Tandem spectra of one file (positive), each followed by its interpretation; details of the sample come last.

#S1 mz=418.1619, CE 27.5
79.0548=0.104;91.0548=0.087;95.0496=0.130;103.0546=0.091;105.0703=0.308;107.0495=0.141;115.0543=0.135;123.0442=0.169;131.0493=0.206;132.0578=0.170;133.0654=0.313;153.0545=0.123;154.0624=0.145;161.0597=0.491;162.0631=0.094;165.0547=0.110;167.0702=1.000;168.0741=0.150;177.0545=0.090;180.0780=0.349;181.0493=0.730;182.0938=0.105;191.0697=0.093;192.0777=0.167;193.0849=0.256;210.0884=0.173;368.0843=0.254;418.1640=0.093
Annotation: Fragments with one fitting formula: 123.0442 C7H7O2+, 115.0543 C9H7+, 107.0495 C7H7O+, 105.0703 C8H9+, 103.0546 C8H7+, 95.0496 C6H7O+, 91.0548 C7H7+, 79.0548 C6H7+. No formula scored well. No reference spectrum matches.

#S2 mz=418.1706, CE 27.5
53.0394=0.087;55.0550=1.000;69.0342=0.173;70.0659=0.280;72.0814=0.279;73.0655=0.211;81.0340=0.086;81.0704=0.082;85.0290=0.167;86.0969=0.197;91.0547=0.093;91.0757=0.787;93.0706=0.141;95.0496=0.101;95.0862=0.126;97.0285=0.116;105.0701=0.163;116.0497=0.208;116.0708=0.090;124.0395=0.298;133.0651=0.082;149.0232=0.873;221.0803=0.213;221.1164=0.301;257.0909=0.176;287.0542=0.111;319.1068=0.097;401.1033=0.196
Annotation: Best ion formula, uncertain: C18H28NO10+. Estimated probability 0.61.
Peak formulas, by exact mass: m/z 287.0542 C15H11O6+ (C3H17NO4 lost); m/z 257.0909 C11H15NO6+•; m/z 221.0803 C12H13O4+ (C6H15NO6 lost); m/z 149.0232 C8H5O3+; m/z 133.0651 C9H9O+; m/z 105.0701 C8H9+; m/z 97.0285 C5H5O2+; m/z 95.0862 C7H11+; m/z 95.0496 C6H7O+; m/z 93.0706 C7H9+; m/z 91.0757 C4H11O2+; m/z 91.0547 C7H7+; m/z 85.0290 C4H5O2+; m/z 81.0704 C6H9+; m/z 81.0340 C5H5O+; m/z 73.0655 C4H9O+; m/z 69.0342 C4H5O+; m/z 55.0550 C4H7+; m/z 53.0394 C4H5+

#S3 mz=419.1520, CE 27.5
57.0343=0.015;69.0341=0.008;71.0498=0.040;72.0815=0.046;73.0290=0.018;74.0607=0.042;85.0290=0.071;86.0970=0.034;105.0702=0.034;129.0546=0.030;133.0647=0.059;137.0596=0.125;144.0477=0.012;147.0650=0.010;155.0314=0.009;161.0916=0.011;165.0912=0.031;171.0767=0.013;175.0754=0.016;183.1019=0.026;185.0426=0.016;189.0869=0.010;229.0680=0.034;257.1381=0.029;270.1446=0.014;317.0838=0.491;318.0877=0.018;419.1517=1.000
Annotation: Fragments with one fitting formula: 105.0702 C8H9+, 86.0970 C5H12N+, 85.0290 C4H5O2+, 74.0607 C3H8NO+, 72.0815 C4H10N+, 71.0498 C4H7O+. No formula scored well. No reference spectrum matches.

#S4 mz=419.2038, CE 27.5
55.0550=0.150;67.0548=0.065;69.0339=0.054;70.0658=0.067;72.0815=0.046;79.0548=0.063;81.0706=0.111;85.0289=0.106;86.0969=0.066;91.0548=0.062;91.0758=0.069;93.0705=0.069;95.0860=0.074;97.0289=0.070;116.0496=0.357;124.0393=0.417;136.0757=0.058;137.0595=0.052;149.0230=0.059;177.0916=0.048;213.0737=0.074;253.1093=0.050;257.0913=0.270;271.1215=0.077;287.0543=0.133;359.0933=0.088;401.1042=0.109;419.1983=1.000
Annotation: Fragments with one fitting formula: 136.0757 C8H10NO+, 124.0393 C6H6NO2+, 116.0496 C8H6N+, 97.0289 C5H5O2+, 95.0860 C7H11+, 93.0705 C7H9+, 91.0758 C4H11O2+, 91.0548 C7H7+, 86.0969 C5H12N+, 85.0289 C4H5O2+, 81.0706 C6H9+, 79.0548 C6H7+, 72.0815 C4H10N+, 70.0658 C4H8N+, 69.0339 C4H5O+, 67.0548 C5H7+, 55.0550 C4H7+. Often a marker: 86.0969 (leucine or isoleucine immonium), 70.0658 (proline immonium); isomers are possible. No formula scored well. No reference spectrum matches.

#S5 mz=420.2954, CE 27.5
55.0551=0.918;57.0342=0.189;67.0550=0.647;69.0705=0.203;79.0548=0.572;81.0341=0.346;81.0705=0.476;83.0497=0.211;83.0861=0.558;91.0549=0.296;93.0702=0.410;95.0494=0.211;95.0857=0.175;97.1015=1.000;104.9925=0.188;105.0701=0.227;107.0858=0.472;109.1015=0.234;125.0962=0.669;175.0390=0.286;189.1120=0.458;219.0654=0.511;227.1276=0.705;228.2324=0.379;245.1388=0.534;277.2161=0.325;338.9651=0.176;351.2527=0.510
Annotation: Best ion formula, uncertain: C21H42NO7+. Estimated probability 0.88.
Peak formulas, by exact mass: m/z 277.2161 C18H29O2+ (C3H13NO5 lost); m/z 245.1388 C12H21O5+ (C9H21NO2 lost); m/z 228.2324 C14H30NO+ (C7H12O6 lost); m/z 227.1276 C12H19O4+ (C9H23NO3 lost); m/z 189.1120 C9H17O4+; m/z 175.0390 C10H7O3+; m/z 125.0962 C8H13O+; m/z 109.1015 C8H13+; m/z 107.0858 C8H11+; m/z 105.0701 C8H9+; m/z 97.1015 C7H13+; m/z 95.0857 C7H11+; m/z 95.0494 C6H7O+; m/z 93.0702 C7H9+; m/z 91.0549 C7H7+; m/z 83.0861 C6H11+; m/z 83.0497 C5H7O+; m/z 81.0705 C6H9+; m/z 81.0341 C5H5O+; m/z 79.0548 C6H7+; m/z 69.0705 C5H9+; m/z 67.0550 C5H7+; m/z 57.0342 C3H5O+; m/z 55.0551 C4H7+

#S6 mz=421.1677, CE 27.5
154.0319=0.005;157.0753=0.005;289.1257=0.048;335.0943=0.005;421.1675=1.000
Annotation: Best ion formula, uncertain: C16H30NaO11+. Estimated probability 0.82.
Peak formulas, by exact mass: m/z 421.1675 C16H30NaO11+ precursor; m/z 335.0943 C11H20NaO10+ (C5H10O lost); m/z 289.1257 C11H22NaO7+ (C5H8O4 lost)
Ranked candidates for C16H30O11 [M+Na]+: CC(O)CC(C)OC1OC(COC2OCC(O)C(O)C2O)C(O)C(O)C1O (0.37); something else (0.63)

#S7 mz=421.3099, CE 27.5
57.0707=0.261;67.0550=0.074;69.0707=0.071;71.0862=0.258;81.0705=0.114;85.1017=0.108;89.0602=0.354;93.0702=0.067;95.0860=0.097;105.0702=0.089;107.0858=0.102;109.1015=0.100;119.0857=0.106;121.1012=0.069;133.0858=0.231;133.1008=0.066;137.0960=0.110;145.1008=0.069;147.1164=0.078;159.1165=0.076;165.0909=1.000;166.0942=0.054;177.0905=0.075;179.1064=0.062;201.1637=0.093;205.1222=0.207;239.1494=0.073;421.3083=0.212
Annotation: Best ion formula, uncertain: C29H41O2+. This spectrum alone may not be enough to confirm it. Estimated probability 0.66.
Peak formulas, by exact mass: m/z 421.3083 C29H41O2+ precursor; m/z 205.1222 C13H17O2+; m/z 201.1637 C15H21+; m/z 179.1064 C11H15O2+; m/z 177.0905 C11H13O2+; m/z 165.0909 C10H13O2+; m/z 159.1165 C12H15+; m/z 147.1164 C11H15+; m/z 145.1008 C11H13+; m/z 137.0960 C9H13O+; m/z 133.1008 C10H13+; m/z 121.1012 C9H13+; m/z 119.0857 C9H11+; m/z 109.1015 C8H13+; m/z 107.0858 C8H11+; m/z 105.0702 C8H9+; m/z 95.0860 C7H11+; m/z 93.0702 C7H9+; m/z 85.1017 C6H13+; m/z 81.0705 C6H9+; m/z 71.0862 C5H11+; m/z 69.0707 C5H9+; m/z 67.0550 C5H7+; m/z 57.0707 C4H9+

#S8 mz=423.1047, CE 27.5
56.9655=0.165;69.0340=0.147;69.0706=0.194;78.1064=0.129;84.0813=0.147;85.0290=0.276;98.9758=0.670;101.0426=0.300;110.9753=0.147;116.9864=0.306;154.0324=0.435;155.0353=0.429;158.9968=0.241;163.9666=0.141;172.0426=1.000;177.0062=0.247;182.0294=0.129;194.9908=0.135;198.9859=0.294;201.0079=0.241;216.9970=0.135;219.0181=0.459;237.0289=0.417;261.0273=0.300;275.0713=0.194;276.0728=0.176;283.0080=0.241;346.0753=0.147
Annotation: Fragments with one fitting formula: 85.0290 C4H5O2+, 84.0813 C5H10N+, 69.0706 C5H9+, 69.0340 C4H5O+. No formula scored well. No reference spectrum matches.

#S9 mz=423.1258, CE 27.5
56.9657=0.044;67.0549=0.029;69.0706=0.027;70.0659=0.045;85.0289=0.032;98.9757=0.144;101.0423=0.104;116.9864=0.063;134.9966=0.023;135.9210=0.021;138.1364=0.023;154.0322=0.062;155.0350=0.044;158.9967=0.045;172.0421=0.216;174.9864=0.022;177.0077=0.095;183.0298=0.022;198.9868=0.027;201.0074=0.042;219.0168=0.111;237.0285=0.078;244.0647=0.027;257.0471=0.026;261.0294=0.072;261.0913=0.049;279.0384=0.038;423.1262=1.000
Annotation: Fragments with one fitting formula: 85.0289 C4H5O2+, 70.0659 C4H8N+, 69.0706 C5H9+, 67.0549 C5H7+. Often a marker: 70.0659 (proline immonium); isomers are possible. No formula scored well. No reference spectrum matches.

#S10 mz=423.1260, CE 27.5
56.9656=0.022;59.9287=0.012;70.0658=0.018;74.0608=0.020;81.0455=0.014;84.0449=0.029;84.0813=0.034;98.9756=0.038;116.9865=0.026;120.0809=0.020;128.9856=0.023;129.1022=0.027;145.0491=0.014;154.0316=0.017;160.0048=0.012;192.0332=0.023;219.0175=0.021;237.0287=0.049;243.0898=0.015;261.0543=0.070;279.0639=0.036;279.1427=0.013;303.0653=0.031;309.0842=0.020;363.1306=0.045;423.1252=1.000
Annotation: Fragments with one fitting formula: 120.0809 C8H10N+, 84.0813 C5H10N+, 84.0449 C4H6NO+, 81.0455 C4H5N2+, 74.0608 C3H8NO+, 70.0658 C4H8N+. Often a marker: 120.0809 (phenylalanine immonium), 84.0813 (lysine or pipecolate immonium), 84.0449 (glutamate or glutamine fragment); isomers are possible. No formula scored well. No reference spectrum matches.

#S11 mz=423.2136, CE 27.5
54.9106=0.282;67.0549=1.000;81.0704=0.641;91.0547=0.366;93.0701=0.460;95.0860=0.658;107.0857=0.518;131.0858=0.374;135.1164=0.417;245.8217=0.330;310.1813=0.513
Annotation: Best ion formula, uncertain: C24H32NaO5+. Estimated probability 0.51.
Peak formulas, by exact mass: m/z 135.1164 C10H15+; m/z 131.0858 C10H11+; m/z 107.0857 C8H11+; m/z 95.0860 C7H11+; m/z 93.0701 C7H9+; m/z 91.0547 C7H7+; m/z 81.0704 C6H9+; m/z 67.0549 C5H7+

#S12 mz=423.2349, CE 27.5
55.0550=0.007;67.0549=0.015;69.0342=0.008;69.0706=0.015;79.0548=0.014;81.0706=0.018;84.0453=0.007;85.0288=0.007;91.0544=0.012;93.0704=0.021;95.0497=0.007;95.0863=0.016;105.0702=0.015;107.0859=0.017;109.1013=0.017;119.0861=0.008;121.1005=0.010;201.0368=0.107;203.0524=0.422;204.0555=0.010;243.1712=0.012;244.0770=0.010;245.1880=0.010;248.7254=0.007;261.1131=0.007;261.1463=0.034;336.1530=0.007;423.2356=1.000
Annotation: C21H36NaO7+; most likely C21H36O7 as [M+Na]+. No structure assigned. Estimated probability 0.89.
Peak formulas, by exact mass: m/z 423.2356 C21H36NaO7+ precursor; m/z 261.1463 C14H22NaO3+ (C7H14O4 lost); m/z 203.0524 C6H12NaO6+; m/z 201.0368 C6H10NaO6+; m/z 109.1013 C8H13+; m/z 107.0859 C8H11+; m/z 93.0704 C7H9+; m/z 81.0706 C6H9+

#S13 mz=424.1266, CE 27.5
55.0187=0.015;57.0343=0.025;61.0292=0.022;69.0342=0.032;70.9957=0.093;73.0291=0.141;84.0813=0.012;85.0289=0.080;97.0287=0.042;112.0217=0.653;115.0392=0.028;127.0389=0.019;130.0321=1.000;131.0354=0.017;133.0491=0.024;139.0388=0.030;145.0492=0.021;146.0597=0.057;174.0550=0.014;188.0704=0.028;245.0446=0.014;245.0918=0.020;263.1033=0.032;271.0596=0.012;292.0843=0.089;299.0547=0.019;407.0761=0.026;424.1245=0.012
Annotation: Tentative formulas, best first: C16H26NO10S+ (91% of fragment height). If right, neutral C16H22O10S, [M+NH4]+. If C16H26NO10S+: fragment formulas: 292.0843 C11H18NO6S+, 97.0287 C5H5O2+, 85.0289 C4H5O2+, 73.0291 C3H5O2+, 70.9957 C3H3S+. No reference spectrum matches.

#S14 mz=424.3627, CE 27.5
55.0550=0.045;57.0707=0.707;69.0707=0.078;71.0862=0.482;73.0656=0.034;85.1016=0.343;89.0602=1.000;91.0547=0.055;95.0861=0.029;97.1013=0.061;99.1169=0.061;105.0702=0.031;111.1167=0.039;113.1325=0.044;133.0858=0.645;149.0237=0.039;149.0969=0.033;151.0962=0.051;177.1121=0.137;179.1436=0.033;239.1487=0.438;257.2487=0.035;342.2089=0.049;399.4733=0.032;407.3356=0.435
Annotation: Tentatively Laureth-5, CCCCCCCCCCCCOCCOCCOCCOCCOCCO or a related isomer (C22H46O6, [M+NH4]+). Estimated probability 0.69.
Peak formulas, by exact mass: m/z 407.3356 C22H47O6+ (NH3 lost); m/z 239.1487 C10H23O6+ (C12H27N lost); m/z 151.0962 C6H15O4+; m/z 113.1325 C8H17+; m/z 99.1169 C7H15+; m/z 97.1013 C7H13+; m/z 91.0547 C7H7+; m/z 85.1016 C6H13+; m/z 71.0862 C5H11+; m/z 69.0707 C5H9+; m/z 57.0707 C4H9+; m/z 55.0550 C4H7+
Ranked candidates for C22H46O6 [M+NH4]+: Laureth-5, CCCCCCCCCCCCOCCOCCOCCOCCOCCO (0.69); CCCCCC(C)CCCCCOCCOCCOCCOCCOCCO (0.07); CCCCCCCCC(C)CCOCCOCCOCCOCCOCCO (0.06); CCCCCCC(C)CCCCOCCOCCOCCOCCOCCO (0.03); something else (0.15)

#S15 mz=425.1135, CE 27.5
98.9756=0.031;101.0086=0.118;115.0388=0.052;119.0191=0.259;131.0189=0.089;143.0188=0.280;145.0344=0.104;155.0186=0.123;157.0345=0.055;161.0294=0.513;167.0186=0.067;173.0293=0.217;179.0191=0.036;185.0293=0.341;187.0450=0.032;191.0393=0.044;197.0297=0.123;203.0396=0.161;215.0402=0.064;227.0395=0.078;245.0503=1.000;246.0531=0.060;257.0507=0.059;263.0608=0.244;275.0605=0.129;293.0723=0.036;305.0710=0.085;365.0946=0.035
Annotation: Losses from the precursor: C6H10O5 to 263.0608, C6H12O6 to 245.0503, C12H20O10 to 101.0086. Fragments with one fitting formula: 115.0388 C5H7O3+. No formula scored well. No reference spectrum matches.

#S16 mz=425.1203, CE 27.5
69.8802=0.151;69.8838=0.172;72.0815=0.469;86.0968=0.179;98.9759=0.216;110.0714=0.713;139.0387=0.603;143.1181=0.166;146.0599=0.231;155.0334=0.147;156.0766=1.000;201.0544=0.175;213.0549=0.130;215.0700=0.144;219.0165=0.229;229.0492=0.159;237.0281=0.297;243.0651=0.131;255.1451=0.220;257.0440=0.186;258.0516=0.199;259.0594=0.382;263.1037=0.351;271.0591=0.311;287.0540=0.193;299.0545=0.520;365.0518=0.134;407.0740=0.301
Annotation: Fragments with one fitting formula: 156.0766 C6H10N3O2+, 143.1181 C7H15N2O+, 110.0714 C5H8N3+, 86.0968 C5H12N+, 72.0815 C4H10N+. Often a marker: 110.0714 (histidine immonium), 86.0968 (leucine or isoleucine immonium); isomers are possible. Tentative formulas, best first: C19H17N6O6+ (83% of fragment height). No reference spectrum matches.

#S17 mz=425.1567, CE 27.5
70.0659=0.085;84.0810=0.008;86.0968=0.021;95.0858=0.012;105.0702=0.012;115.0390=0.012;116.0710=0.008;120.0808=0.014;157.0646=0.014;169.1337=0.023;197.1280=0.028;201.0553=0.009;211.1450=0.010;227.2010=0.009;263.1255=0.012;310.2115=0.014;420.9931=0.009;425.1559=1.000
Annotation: Fragments with one fitting formula: 169.1337 C9H17N2O+, 120.0808 C8H10N+, 116.0710 C5H10NO2+, 115.0390 C5H7O3+, 105.0702 C8H9+, 95.0858 C7H11+, 86.0968 C5H12N+, 84.0810 C5H10N+, 70.0659 C4H8N+. Often a marker: 120.0808 (phenylalanine immonium), 86.0968 (leucine or isoleucine immonium), 70.0659 (proline immonium); isomers are possible. Tentative formulas, best first: C20H21N6O5+ (85% of fragment height); C20H29N2O4S2+ (90% of fragment height). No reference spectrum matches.

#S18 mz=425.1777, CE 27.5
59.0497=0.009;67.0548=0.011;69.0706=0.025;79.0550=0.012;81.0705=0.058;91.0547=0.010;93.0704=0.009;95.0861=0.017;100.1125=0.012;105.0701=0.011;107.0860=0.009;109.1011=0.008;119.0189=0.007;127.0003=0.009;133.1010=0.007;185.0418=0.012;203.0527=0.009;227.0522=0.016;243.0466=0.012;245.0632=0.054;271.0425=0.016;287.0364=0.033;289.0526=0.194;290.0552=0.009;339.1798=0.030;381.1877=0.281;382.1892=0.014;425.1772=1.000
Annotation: Tentatively C=CC(C)(CCC=C(C)C)OC1OC(COC(=O)CC(=O)O)C(O)C(O)C1O or a related isomer (C19H30O9, [M+Na]+). Estimated probability 0.50.
Peak formulas, by exact mass: m/z 425.1772 C19H30NaO9+ precursor; m/z 381.1877 C18H30NaO7+ (CO2 lost); m/z 289.0526 C9H14NaO9+ (C10H16 lost); m/z 287.0364 C9H12NaO9+ (C10H18 lost); m/z 271.0425 C9H12NaO8+ (C10H18O lost); m/z 245.0632 C8H14NaO7+ (C11H16O2 lost); m/z 227.0522 C8H12NaO6+ (C11H18O3 lost); m/z 185.0418 C6H10NaO5+; m/z 95.0861 C7H11+; m/z 81.0705 C6H9+; m/z 79.0550 C6H7+; m/z 69.0706 C5H9+
Ranked candidates for C19H30O9 [M+Na]+: C=CC(C)(CCC=C(C)C)OC1OC(COC(=O)CC(=O)O)C(O)C(O)C1O (0.40); CC(C)=CCCC(C)=CCOC1OC(COC(=O)CC(=O)O)C(O)C(O)C1O (0.19); something else (0.41)

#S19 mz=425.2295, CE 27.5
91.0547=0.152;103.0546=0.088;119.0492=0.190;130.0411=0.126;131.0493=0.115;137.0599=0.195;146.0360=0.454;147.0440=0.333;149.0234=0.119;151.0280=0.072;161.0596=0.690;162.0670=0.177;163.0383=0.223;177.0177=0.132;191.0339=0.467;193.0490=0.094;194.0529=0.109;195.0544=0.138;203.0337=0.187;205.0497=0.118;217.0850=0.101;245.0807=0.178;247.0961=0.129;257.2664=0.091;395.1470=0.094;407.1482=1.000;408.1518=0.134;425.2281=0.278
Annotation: Fragments with one fitting formula: 103.0546 C8H7+, 91.0547 C7H7+. Often a marker: 91.0547 (benzyl or tropylium); isomers are possible. No formula scored well. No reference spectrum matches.

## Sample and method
Study organism: Clematis chinensis
Mass spectrometer: Q Exactive
Dataset: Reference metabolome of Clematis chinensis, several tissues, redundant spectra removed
